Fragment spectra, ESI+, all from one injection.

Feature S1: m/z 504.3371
89.060 100 C4H9O2+
133.086 98 C6H13O3+
177.112 37 C8H17O4+
459.279 32 C20H43O11+ loss of C2H7N
504.337 20 C22H50NO11+ (precursor)
221.138 7 C10H21O5+
87.044 6 C4H7O2+
131.070 4 C6H11O3+
415.253 3
283.175 3
371.227 3
175.096 3
327.201 2
239.149 2
Annotation: [M+NH4]+ of C22H46O11; best candidate, uncertain: CCOCCOCCOCCOCCOCCOCCOCCOCCOCCOCCO. Class: Organooxygen compounds. Retention time: 566 s.
Structure candidates for C22H46O11 [M+NH4]+, most likely first: CCOCCOCCOCCOCCOCCOCCOCCOCCOCCOCCO (0.64); OCCOCCOCCOCCOCCCCOCCOCCOCCOCCOCCO (0.03); something else (0.33)

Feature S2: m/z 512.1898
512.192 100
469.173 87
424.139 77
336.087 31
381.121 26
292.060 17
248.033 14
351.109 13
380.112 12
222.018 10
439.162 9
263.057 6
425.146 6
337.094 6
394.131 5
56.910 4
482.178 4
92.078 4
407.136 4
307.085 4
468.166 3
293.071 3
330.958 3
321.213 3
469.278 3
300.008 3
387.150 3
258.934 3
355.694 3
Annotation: Reads as iron adduct ion (FeC18H38N3O10+). Retention time: 568 s.

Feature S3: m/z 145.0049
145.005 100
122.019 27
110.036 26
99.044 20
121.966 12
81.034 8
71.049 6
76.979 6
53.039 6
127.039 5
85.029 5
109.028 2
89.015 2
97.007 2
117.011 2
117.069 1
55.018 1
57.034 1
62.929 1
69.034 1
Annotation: Best ion formula, uncertain: C6H6ClO2+. May be an in-source fragment. Retention time: 570 s.

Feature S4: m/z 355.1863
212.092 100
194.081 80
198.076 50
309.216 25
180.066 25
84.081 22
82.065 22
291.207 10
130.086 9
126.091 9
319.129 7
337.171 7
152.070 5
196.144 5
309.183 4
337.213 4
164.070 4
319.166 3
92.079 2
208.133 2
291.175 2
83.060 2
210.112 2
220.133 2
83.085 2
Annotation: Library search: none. Candidate ion formulas, none certain: C17H27N2O6+, score 0.87. The first would be C17H26N2O6 as [M+H]+. If C17H27N2O6+: assigned ions: 212.092 C10H14NO4+, 198.076 C9H12NO4+, 194.081 C10H12NO3+, 180.066 C9H10NO3+, 152.070 C8H10NO2+, 130.086 C6H12NO2+, 126.091 C7H12NO+, 84.081 C5H10N+, 82.065 C5H8N+. Retention time: 572 s.

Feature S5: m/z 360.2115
201.123 100 C9H17N2O3+ loss of C7H13NO3
86.096 58 C5H12N+
229.118 31 C10H17N2O4+ loss of C6H13NO2
247.129 14 C10H19N2O5+ loss of C6H11NO
132.102 11 C6H14NO2+
183.113 4 C9H15N2O2+ loss of C7H15NO4
70.065 4 C4H8N+
229.139 4
156.101 4
100.076 4
282.114 3
141.103 3
215.071 2
101.060 2
314.140 2
197.060 2
342.134 2
116.070 2
112.076 2
324.060 2
Annotation: Likely formula C16H29N3O6 ([M+H]+, ion C16H30N3O6+). A better scan would help confirm this. Retention time: 569 s.
Structure candidates for C16H29N3O6 [M+H]+, most likely first: Asp-Ile-Ile, CCC(C)C(NC(=O)C(NC(=O)C(N)CC(=O)O)C(C)CC)C(=O)O (0.08); Asp-Leu-Ile, CCC(C)C(NC(=O)C(CC(C)C)NC(=O)C(N)CC(=O)O)C(=O)O (0.05); Asp-Leu-Leu, CC(C)CC(NC(=O)C(CC(C)C)NC(=O)C(N)CC(=O)O)C(=O)O (0.05); Asp-Ile-Leu, CCC(C)C(NC(=O)C(N)CC(=O)O)C(=O)NC(CC(C)C)C(=O)O (0.05); something else (0.77)

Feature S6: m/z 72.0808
72.081 100 C4H10N+ (precursor)
55.055 62 C4H7+ loss of NH3
57.058 25
56.050 3 C3H6N+ loss of CH4
53.039 2
Annotation: Likely formula C4H9N ([M+H]+, ion C4H10N+). Retention time: 571 s.
Structure candidates, most likely first: Pyrrolidine, C1CCNC1 as [M+H]+ (0.19); 1-amino-2-methylpropan-2-ol, CC(C)(O)CN as [M+H-H2O]+ (0.05); something else (0.76)

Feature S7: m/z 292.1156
292.115 100 C13H19NNaO5+ (precursor)
86.096 20 C5H12N+
204.102 13 C12H14NO2+ loss of CH5NaO3
274.107 10
84.081 7 C5H10N+
72.081 7 C4H10N+
92.081 6
245.881 5
57.077 4
70.065 4 C4H8N+
Annotation: Best ion formula, uncertain: C13H19NNaO5+. This ion alone may not settle the call. Retention time: 575 s.

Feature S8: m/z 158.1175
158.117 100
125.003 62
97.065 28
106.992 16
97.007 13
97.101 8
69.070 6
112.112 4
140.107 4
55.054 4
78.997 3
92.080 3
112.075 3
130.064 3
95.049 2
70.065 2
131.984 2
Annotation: Composition C8H16NO2+; not identified further. A better scan would help confirm this. Retention time: 566 s.

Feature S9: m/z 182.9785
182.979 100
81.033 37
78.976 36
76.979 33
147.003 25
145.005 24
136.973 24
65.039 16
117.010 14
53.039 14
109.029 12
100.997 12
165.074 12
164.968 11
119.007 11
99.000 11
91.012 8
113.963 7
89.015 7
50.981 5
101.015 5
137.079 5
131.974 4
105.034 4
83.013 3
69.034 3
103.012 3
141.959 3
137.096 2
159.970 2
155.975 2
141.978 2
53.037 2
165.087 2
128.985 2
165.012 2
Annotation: Best ion formula, uncertain: C6H7Cl2O2+. What was isolated is the M+2 isotope of that ion. Retention time: 569 s.

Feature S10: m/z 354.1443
281.128 100 C17H17N2O2+ loss of C2H3NO2
225.087 87 C10H13N2O4+ loss of C9H7N
150.055 73 C8H8NO2+
354.144 71 C19H20N3O4+ (precursor)
152.071 67 C8H10NO2+
310.155 62 C18H20N3O2+ loss of CO2
293.128 45 C18H17N2O2+ loss of CH3NO2
292.145 44 C18H18N3O+ loss of CH2O3
275.117 40 C18H15N2O+ loss of CH5NO3
130.065 35 C9H8N+
267.113 23 C16H15N2O2+ loss of C3H5NO2
207.076 20 C10H11N2O3+ loss of C9H9NO
159.091 19 C10H11N2+ loss of C9H9NO4
163.087 16 C9H11N2O+ loss of C10H9NO3
249.101 15 C16H13N2O+ loss of C3H7NO3
280.121 12 C17H16N2O2+•
181.098 11 C9H13N2O2+ loss of C10H7NO2
188.070 7 C11H10NO2+ loss of C8H10N2O2
263.116 7
281.159 5
223.095 4
205.098 4
225.109 4
292.114 3
293.096 3
167.081 3
181.170 3
154.086 3
84.081 3
126.092 3
237.087 3
219.076 3
101.096 3
215.081 3
279.112 2
158.083 2
Annotation: Likely formula C19H19N3O4 ([M+H]+, ion C19H20N3O4+). Retention time: 565 s.
Structure candidates for C19H19N3O4 [M+H]+, most likely first: Cc1ncc(CO)c(C2NC(C(=O)O)Cc3c2[nH]c2ccccc32)c1O (0.46); Cc1ncc(CO)c(C=NC(Cc2c[nH]c3ccccc23)C(=O)O)c1O (0.09); O=C(O)C1=CC(=CC=NC(Cc2c[nH]c3ccccc23)C(=O)O)CCN1 (0.03); something else (0.42)

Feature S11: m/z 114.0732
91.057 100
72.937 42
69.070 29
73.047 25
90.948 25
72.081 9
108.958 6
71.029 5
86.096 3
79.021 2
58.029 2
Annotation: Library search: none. No confident formula. Retention time: 568 s.

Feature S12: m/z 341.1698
216.087 100 C9H14NO5+ loss of C7H11NO
126.091 82 C7H12NO+
198.076 68 C9H12NO4+ loss of C7H13NO2
181.049 67 C9H9O4+ loss of C7H16N2O2
199.060 51 C9H11O5+ loss of C7H14N2O
180.065 27 C9H10NO3+ loss of C7H15NO3
83.085 13 C6H11+
341.165 6
152.070 6 C8H10NO2+ loss of C8H15NO4
170.081 6 C8H12NO3+ loss of C8H13NO3
153.054 4 C8H9O3+ loss of C8H16N2O3
299.055 4
295.164 4 C15H23N2O4+ loss of CH2O2
55.055 4
323.102 3
297.113 3
92.078 3
236.178 3
86.096 3
138.054 2
84.081 2
307.928 2
90.117 2
53.909 2
Annotation: Best ion formula, uncertain: C16H25N2O6+. Retention time: 568 s.

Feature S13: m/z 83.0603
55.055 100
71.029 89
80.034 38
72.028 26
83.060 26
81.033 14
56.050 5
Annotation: Likely formula C4H6N2 ([M+H]+, ion C4H7N2+). Retention time: 572 s.

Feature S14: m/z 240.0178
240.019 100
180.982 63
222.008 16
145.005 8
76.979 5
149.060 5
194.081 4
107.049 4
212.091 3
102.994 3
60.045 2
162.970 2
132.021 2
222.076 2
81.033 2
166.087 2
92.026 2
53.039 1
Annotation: Reads as calcium adduct ion (CaC5H13N2O4Cl+). Retention time: 570 s.

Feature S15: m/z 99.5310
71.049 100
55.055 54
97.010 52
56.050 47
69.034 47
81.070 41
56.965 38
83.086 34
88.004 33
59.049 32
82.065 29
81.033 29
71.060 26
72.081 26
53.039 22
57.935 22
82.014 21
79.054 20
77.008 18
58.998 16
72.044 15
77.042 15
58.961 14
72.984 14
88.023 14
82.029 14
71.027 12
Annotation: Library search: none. No confident formula. Retention time: 570 s.

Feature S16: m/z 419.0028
419.003 100 C12H19Cl3NaO8+ (precursor)
238.985 35 C6H10Cl2NaO4+ loss of C6H9ClO4
221.019 33 C6H11ClNaO5+ loss of C6H8Cl2O3
203.008 3 C6H9ClNaO4+
71.086 2 C5H11+
149.023 1 C8H5O3+
85.101 1
57.070 1
188.071 1
Annotation: [M+Na]+ of C12H19Cl3O8; probably Sucralose, OCC1OC(OC2(CCl)OC(CCl)C(O)C2O)C(O)C(O)C1Cl or a near isomer. Class: Organooxygen compounds. Retention time: 569 s.
Structure candidates for C12H19Cl3O8 [M+Na]+, most likely first: Sucralose, OCC1OC(OC2(CCl)OC(CCl)C(O)C2O)C(O)C(O)C1Cl (0.83); something else (0.17)

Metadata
Source: Homo sapiens
Sample: material: stool; extract: wet; method: LC-MS/MS positive, data-dependent MS2 setting IE0; treatment: vegan diet
Dataset: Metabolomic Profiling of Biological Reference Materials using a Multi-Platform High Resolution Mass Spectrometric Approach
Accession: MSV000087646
